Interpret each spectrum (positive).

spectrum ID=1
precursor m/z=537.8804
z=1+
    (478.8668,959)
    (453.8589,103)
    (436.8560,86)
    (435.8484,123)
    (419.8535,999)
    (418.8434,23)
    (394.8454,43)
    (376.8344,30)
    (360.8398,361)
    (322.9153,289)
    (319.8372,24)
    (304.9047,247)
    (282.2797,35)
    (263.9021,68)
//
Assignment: Reads as inorganic or metal-containing ion. RT 24.8 min.

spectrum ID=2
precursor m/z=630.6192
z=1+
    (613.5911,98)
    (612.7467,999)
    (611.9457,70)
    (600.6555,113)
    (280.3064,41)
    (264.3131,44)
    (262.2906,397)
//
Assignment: Ion formula C42H80NO2+; adduct and structure open. This scan alone may not settle the call. Some main peaks are unassigned, so the spectrum may be mixed. RT 24.8 min.

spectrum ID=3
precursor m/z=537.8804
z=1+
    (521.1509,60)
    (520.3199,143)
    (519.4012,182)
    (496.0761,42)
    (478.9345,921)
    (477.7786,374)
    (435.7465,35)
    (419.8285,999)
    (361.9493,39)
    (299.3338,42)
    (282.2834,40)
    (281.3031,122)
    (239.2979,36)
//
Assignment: Reads as inorganic or metal-containing ion. This scan alone may not settle the call. RT 24.8 min.

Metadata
Organism: Homo sapiens
Acquired on: LTQ Velos ETD
Study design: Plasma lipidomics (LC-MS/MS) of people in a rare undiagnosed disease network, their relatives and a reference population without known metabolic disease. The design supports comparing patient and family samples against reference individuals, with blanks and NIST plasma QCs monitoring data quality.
Sample metadata: material: blood plasma; clinical group: reference population, no known metabolic disease; method: LC-MS/MS lipidomics positive mode
Title: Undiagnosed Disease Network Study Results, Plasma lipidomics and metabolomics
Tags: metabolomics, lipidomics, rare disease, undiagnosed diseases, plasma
